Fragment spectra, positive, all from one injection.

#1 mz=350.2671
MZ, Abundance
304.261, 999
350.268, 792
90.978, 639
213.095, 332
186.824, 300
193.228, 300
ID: Ion formula probably C19H37NNaO3+. This scan alone may not settle the call. It comes off at 1312 s. Collision energy 25.

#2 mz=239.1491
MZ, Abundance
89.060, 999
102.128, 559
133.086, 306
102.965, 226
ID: [M+H]+ of C10H22O6; best candidate, uncertain: pentaethylene glycol, OCCOCCOCCOCCOCCO. Confidence 0.67. The spectrum may be mixed. It comes off at 1312 s. Collision energy 25.
Candidates for C10H22O6 [M+H]+, with the chance of each: pentaethylene glycol, OCCOCCOCCOCCOCCO, p=0.67; something else, p=0.33
Peaks: m/z 89.060 C4H9O2+ (loss of C6H14O4); m/z 133.086 C6H13O3+ (loss of C4H10O3)

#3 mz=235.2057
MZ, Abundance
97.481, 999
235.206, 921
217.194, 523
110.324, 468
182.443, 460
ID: The ion is C16H27O+. This scan alone may not settle the call. Much of the strong signal is not assigned to this ion. It comes off at 1313 s. Collision energy 25.

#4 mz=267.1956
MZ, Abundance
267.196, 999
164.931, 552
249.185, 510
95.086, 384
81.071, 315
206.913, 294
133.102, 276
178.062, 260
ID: Ion formula probably C16H27O3+. It comes off at 1315 s. Collision energy 25.

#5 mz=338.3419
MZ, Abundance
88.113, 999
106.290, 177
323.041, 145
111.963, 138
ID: Ion formula probably C22H44NO+. Confidence 0.88. The spectrum may be mixed. It comes off at 1315 s. Collision energy 25.
Candidates for C22H43NO [M+H]+, with the chance of each: N-pentylheptadec-9-enamide, CCCCCCCC=CCCCCCCCC(=O)NCCCCC, p=0.35; something else, p=0.65
Peaks: m/z 88.113 C5H14N+

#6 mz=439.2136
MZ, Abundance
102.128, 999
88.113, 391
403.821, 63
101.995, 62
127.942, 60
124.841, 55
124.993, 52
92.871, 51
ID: Small ions: 102.128 C6H16N+, 88.113 C5H14N+. It comes off at 1316 s. Collision energy 25.

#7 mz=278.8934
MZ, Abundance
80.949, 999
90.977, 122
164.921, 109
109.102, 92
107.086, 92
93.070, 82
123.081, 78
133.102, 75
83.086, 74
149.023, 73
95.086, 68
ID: Reads as inorganic or metal-containing ion. This scan alone may not settle the call. Confidence 0.78. The spectrum may be mixed. It comes off at 1316 s. Collision energy 25.

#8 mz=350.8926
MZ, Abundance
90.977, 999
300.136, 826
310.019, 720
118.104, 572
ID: Reads as inorganic or metal-containing ion. This scan alone may not settle the call. Confidence 0.78. It comes off at 1317 s. Collision energy 25.

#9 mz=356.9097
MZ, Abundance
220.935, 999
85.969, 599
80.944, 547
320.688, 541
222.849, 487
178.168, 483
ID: Reads as inorganic or metal-containing ion. Confidence 0.65. It comes off at 1317 s. Collision energy 25.

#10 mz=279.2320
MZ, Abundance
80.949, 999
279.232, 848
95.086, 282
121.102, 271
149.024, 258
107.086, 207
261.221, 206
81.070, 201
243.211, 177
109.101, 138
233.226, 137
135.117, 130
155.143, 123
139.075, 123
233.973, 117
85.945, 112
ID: The ion is C18H31O2+. The spectrum may be mixed. It comes off at 1318 s. Collision energy 25.

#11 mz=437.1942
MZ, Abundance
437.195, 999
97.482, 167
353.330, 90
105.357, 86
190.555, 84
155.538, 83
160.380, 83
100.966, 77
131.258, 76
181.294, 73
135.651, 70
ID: Ion formula probably C24H30NaO6+. Another ion of the same compound would help confirm this. It comes off at 1318 s. Collision energy 25.

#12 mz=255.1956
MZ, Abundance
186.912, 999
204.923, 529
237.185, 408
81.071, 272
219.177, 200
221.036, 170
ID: Ion formula probably C15H27O3+. Another ion of the same compound would help confirm this. Much of the strong signal is not assigned to this ion. The spectrum may be mixed. It comes off at 1318 s. Collision energy 25.

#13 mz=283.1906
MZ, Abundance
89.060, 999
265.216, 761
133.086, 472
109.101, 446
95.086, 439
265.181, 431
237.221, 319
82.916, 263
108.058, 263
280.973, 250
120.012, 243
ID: Ion formula probably C16H27O4+. Confidence 0.77. The spectrum may be mixed. It comes off at 1318 s. Collision energy 25.
Candidates for C16H26O4 [M+H]+, with the chance of each: CC1CCC2C(C)C(C)OC3OC4(C)CCC1C32OO4, p=0.11; something else, p=0.89
Peaks: m/z 95.086 C7H11+ (loss of C9H16O4); m/z 108.058 C7H8O+•; m/z 109.101 C8H13+ (loss of C8H14O4); m/z 265.181 C16H25O3+ (loss of H2O)

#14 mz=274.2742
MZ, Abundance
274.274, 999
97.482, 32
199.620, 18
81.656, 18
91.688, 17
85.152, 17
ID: Ion formula probably C16H36NO2+. This scan alone may not settle the call. It comes off at 1319 s. Collision energy 25.

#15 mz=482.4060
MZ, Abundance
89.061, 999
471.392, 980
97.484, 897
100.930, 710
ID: The ion is C25H56NO7+. This scan alone may not settle the call. Much of the strong signal is not assigned to this ion. It comes off at 1320 s. Collision energy 25.

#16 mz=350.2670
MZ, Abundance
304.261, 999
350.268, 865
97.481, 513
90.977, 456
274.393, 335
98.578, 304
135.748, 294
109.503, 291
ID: Ion formula probably C19H37NNaO3+. This scan alone may not settle the call. Much of the strong signal is not assigned to this ion. It comes off at 1320 s. Collision energy 25.

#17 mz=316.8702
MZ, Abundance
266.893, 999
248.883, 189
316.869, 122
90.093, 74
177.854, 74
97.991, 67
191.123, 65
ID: Reads as inorganic or metal-containing ion. Confidence 0.65. It comes off at 1322 s. Collision energy 25.

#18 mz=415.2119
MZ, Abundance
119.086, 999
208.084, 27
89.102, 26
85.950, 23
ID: Ion formula probably C24H31O6+. Confidence 0.77. It comes off at 1323 s. Collision energy 25.
Candidates, with the chance of each: Schizandrin, COc1cc2c(c(OC)c1OC)-c1c(cc(OC)c(OC)c1OC)CC(C)(O)C(C)C2 as [M+H-H2O]+, p=0.30; Dimethyldibenzylidene sorbitol, Cc1ccc(C2OC3COC(c4ccc(C)c(C)c4)OC3C(C(O)CO)O2)cc1C as [M+H]+, p=0.07; CCc1ccc(C2OC3COC(c4ccc(CC)cc4)OC3C(C(O)CO)O2)cc1 as [M+H]+, p=0.03; something else, p=0.60
Peaks: m/z 119.086 C9H11+

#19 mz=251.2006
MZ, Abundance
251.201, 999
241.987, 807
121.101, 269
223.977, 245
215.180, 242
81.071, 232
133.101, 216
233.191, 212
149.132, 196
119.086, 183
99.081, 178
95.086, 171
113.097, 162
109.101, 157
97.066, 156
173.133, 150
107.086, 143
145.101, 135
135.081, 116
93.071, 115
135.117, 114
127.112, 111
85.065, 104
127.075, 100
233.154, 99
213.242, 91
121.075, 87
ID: The ion is C16H27O2+. Confidence 0.91. It comes off at 1323 s. Collision energy 25.
Peaks: m/z 81.071 C6H9+ (loss of C10H18O2); m/z 85.065 C5H9O+ (loss of C11H18O); m/z 93.071 C7H9+ (loss of C9H18O2); m/z 95.086 C7H11+ (loss of C9H16O2); m/z 97.066 C6H9O+ (loss of C10H18O); m/z 99.081 C6H11O+ (loss of C10H16O); m/z 107.086 C8H11+ (loss of C8H16O2); m/z 109.101 C8H13+ (loss of C8H14O2); m/z 113.097 C7H13O+ (loss of C9H14O); m/z 119.086 C9H11+ (loss of C7H16O2); m/z 121.101 C9H13+ (loss of C7H14O2); m/z 127.075 C7H11O2+ (loss of C9H16); m/z 127.112 C8H15O+ (loss of C8H12O); m/z 133.101 C10H13+ (loss of C6H14O2); m/z 135.081 C9H11O+ (loss of C7H16O); m/z 135.117 C10H15+ (loss of C6H12O2); m/z 149.132 C11H17+ (loss of C5H10O2); m/z 173.133 C13H17+ (loss of C3H10O2); m/z 215.180 C16H23+ (loss of 2 H2O); m/z 233.191 C16H25O+ (loss of H2O); m/z 251.201 precursor

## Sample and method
Species: Homo sapiens
MS platform: Thermo Q Exactive Orbitrap
Sample: blank injection
Sample: genotype: control shRNA (shNC); method: positive ion mode; strain: RCC4; extract: methanol-chloroform lipid extraction; medium: DMEM with 10% fetal bovine serum; material: renal cancer cells
Title: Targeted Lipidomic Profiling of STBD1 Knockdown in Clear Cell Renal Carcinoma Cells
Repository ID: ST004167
